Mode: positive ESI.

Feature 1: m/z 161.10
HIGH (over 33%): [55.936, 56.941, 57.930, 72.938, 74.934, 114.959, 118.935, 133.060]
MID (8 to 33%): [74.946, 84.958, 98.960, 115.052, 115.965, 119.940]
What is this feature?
Likely inorganic or metal-containing ion. A better scan would help confirm this. RT 5.2 min.

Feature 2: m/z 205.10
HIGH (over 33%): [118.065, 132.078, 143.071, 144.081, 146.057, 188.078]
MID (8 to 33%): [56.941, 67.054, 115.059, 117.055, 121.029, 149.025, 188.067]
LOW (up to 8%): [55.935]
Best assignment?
No annotation. RT 5.2 min.

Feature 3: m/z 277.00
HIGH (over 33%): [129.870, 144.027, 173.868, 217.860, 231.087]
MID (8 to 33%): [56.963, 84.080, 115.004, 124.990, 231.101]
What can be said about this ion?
Likely inorganic or metal-containing ion. A better scan would help confirm this. RT 5.2 min.

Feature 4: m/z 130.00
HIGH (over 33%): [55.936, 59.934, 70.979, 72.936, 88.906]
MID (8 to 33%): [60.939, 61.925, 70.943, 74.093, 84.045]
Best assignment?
Likely inorganic or metal-containing ion. RT 5.2 min.

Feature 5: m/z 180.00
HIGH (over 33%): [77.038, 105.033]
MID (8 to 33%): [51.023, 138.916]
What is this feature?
Likely inorganic or metal-containing ion. A better scan would help confirm this. RT 5.2 min.

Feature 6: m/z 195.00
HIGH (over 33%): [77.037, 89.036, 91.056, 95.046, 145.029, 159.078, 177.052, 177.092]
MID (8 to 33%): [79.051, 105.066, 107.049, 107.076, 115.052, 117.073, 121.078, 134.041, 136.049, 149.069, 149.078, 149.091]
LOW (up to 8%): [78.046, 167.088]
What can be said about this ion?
Unassigned. RT 5.2 min.

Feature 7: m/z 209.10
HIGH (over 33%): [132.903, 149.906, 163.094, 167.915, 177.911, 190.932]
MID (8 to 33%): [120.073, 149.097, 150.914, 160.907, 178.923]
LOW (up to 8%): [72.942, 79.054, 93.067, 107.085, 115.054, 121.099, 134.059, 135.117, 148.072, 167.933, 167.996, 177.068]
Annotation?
Likely inorganic or metal-containing ion. RT 5.2 min.

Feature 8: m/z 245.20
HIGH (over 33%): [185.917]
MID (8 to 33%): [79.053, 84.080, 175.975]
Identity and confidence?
Likely inorganic or metal-containing ion. A better scan would help confirm this. RT 5.2 min.

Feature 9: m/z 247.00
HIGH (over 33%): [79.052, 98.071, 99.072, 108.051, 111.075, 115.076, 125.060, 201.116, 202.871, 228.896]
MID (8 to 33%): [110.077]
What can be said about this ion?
Likely inorganic or metal-containing ion. A better scan would help confirm this. RT 5.2 min.

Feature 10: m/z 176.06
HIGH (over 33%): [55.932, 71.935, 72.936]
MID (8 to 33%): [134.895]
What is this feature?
Likely inorganic or metal-containing ion. A better scan would help confirm this. RT 5.2 min.

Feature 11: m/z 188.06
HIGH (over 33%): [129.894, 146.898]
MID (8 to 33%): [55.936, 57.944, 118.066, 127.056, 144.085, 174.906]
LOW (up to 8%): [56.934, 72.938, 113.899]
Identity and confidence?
Likely inorganic or metal-containing ion. RT 5.2 min.

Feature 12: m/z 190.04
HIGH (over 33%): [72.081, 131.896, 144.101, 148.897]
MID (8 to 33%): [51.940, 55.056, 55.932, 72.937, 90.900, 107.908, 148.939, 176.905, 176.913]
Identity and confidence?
Likely inorganic or metal-containing ion. A better scan would help confirm this. RT 5.2 min.

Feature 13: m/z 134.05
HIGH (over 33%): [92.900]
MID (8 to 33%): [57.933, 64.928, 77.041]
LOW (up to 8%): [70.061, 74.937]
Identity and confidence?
Likely inorganic or metal-containing ion. RT 5.2 min.

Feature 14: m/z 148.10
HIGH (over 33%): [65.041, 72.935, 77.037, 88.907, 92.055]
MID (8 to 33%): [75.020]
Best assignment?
Likely inorganic or metal-containing ion. A better scan would help confirm this. The spectrum may be mixed. RT 5.2 min.

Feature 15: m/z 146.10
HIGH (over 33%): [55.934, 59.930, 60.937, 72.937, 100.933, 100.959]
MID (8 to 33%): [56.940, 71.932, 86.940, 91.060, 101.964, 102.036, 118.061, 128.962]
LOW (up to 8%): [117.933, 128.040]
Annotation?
Likely inorganic or metal-containing ion. RT 5.2 min.

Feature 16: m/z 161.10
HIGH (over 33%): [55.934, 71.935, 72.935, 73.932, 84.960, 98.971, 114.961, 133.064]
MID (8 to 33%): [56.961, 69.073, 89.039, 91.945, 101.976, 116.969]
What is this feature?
Likely inorganic or metal-containing ion. A better scan would help confirm this. RT 5.2 min.

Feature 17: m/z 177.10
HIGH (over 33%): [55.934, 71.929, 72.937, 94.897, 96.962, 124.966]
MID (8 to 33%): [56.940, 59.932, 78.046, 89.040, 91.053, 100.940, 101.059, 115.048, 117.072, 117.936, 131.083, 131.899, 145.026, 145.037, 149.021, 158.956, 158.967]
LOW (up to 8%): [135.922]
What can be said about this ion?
Likely inorganic or metal-containing ion. RT 5.2 min.

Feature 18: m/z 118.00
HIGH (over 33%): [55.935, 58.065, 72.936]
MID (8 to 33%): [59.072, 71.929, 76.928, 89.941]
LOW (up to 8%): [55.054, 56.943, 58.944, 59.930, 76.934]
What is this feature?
Likely inorganic or metal-containing ion. RT 5.2 min.

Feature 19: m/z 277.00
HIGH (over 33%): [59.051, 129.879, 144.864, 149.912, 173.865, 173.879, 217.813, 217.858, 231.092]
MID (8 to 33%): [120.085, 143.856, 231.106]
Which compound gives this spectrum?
Likely inorganic or metal-containing ion. A better scan would help confirm this. RT 5.2 min.

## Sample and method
Organism: Mus musculus
Mass spectrometer: ABI Sciex 5600 TripleTOF
Sample: treatment: PCB126; genotype: wild type; material: serum; chromatography: Reversed phase; ACQUITY UPLC BEH C18 (100 x 2.1mm,1.7um)
Dataset: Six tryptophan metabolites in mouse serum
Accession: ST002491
